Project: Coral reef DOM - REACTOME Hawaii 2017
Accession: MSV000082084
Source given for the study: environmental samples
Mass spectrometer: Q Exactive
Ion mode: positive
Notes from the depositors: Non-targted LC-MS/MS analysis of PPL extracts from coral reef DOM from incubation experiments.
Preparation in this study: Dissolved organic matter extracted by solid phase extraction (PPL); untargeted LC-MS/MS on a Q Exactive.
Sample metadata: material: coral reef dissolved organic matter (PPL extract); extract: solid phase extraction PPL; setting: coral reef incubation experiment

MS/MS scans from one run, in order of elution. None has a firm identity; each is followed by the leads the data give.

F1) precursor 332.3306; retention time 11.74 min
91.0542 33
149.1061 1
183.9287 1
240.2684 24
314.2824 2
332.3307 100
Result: Small ions: 91.0542 C7H7+. Possible markers: 91.0542 (benzyl or tropylium).

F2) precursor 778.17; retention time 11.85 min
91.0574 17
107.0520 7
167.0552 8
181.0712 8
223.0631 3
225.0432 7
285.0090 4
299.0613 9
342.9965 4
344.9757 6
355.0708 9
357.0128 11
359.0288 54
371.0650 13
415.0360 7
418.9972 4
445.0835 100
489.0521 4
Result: Likely siloxane background ion. (p = 0.95)

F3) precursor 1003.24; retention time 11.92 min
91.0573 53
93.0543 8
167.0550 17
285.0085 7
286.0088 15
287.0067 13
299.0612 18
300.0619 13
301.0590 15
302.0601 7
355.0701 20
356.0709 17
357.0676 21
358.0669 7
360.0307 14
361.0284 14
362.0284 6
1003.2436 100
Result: Small ions: 93.0543 C3H9O3+.

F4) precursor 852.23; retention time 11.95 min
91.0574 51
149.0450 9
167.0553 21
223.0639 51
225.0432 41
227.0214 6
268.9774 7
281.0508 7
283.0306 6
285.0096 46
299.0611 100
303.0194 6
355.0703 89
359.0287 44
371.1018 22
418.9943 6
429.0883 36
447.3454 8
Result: Likely siloxane background ion. (p = 0.95)

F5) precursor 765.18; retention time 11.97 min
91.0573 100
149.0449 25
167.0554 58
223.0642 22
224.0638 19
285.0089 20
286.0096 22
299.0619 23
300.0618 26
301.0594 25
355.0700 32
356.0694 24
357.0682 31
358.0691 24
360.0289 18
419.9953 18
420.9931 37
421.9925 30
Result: No confident match or formula.

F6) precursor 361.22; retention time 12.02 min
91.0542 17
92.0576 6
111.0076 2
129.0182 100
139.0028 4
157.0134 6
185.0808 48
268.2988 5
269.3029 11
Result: Small ions: 157.0134 C6H5O5+, 91.0542 C7H7+. Possible markers: 91.0542 (benzyl or tropylium).

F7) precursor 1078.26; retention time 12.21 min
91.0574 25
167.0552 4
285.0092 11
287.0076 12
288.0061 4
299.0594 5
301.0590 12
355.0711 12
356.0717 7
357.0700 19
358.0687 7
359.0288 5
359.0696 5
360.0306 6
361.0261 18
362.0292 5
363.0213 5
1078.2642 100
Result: No confident match or formula.

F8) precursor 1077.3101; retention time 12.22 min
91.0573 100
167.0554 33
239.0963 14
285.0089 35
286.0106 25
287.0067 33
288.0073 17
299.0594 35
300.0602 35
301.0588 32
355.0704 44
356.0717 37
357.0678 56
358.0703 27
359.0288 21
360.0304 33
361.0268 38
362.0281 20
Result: Unknown.

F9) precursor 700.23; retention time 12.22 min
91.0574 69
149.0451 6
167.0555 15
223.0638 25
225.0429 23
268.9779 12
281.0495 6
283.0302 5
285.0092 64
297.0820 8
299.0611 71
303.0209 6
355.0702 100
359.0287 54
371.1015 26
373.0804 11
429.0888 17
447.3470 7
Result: Likely siloxane background ion. (p = 0.95)

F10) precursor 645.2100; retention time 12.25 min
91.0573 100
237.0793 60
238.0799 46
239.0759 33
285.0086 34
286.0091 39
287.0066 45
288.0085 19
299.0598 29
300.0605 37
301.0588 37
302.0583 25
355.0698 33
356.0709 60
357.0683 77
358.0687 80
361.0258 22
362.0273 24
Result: Unassigned.

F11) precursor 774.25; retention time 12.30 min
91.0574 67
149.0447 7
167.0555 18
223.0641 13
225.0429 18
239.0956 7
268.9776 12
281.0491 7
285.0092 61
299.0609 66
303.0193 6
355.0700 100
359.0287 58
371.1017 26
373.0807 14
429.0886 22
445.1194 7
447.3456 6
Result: Likely siloxane background ion. (p = 0.95)

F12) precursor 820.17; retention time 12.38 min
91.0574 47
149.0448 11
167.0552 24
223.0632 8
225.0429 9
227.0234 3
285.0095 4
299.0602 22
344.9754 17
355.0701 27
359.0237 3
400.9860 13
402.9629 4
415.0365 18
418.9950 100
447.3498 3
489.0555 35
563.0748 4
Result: Likely siloxane background ion. (p = 0.95)

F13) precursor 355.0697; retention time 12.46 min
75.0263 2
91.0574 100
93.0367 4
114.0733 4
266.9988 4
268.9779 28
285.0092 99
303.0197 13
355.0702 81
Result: Likely siloxane background ion. (p = 0.95)

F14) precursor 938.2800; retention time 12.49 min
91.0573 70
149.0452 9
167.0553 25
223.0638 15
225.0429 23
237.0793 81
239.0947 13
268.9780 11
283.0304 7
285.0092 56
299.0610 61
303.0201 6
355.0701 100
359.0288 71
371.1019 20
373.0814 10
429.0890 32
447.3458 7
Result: Likely siloxane background ion. (p = 0.95)

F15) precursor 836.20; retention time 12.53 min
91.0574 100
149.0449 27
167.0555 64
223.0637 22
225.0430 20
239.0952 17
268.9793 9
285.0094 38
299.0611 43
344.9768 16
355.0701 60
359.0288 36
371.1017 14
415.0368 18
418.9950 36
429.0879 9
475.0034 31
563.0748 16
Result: Likely siloxane background ion. (p = 0.95)

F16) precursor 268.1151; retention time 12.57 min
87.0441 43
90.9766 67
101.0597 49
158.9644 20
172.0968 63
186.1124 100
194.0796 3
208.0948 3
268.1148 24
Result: Small ions: 101.0597 C5H9O2+, 87.0441 C4H7O2+.

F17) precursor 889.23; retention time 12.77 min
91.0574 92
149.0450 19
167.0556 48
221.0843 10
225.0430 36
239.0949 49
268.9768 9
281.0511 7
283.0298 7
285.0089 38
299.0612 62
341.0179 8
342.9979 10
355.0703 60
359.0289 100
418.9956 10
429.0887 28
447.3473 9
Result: Likely siloxane background ion. (p = 0.95)

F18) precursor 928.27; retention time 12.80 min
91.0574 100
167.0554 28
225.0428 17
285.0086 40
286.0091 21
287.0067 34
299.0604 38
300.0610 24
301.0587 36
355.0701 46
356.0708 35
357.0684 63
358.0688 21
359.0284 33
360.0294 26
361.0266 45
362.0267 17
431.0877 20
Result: No annotation.

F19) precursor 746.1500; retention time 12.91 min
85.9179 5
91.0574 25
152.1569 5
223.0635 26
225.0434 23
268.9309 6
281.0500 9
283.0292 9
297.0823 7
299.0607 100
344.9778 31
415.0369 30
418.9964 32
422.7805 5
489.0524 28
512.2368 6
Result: Likely siloxane background ion. (p = 0.95)

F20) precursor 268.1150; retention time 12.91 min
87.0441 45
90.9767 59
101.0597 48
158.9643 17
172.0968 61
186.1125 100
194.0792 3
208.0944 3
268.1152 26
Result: Small ions: 101.0597 C5H9O2+, 87.0441 C4H7O2+.

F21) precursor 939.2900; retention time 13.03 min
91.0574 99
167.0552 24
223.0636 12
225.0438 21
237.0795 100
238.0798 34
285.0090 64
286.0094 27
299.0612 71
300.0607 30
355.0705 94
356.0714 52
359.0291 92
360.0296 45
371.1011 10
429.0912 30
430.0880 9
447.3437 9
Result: Likely siloxane background ion. (p = 0.95)

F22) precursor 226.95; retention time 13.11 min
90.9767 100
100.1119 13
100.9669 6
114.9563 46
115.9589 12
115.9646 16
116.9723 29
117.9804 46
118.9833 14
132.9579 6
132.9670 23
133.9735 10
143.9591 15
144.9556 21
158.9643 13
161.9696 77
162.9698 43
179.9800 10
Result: Likely inorganic or metal-containing ion. (p = 0.80)

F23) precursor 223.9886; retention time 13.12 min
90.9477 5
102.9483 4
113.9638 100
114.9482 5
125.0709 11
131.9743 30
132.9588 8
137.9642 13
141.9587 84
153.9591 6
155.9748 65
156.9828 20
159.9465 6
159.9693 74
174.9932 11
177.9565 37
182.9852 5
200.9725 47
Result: Likely inorganic or metal-containing ion. (p = 0.80)

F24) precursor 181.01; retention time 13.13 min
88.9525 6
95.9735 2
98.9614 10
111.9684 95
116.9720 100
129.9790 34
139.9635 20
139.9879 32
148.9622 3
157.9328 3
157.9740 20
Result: Likely inorganic or metal-containing ion. (p = 0.80)

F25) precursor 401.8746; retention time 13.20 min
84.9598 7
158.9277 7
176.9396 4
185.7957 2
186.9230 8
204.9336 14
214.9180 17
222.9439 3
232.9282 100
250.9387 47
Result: Likely inorganic or metal-containing ion. (p = 0.80)

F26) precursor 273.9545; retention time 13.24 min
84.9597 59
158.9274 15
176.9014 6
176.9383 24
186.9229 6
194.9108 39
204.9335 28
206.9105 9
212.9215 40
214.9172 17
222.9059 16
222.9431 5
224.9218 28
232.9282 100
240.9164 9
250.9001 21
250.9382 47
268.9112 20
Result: Likely inorganic or metal-containing ion. (p = 0.80)
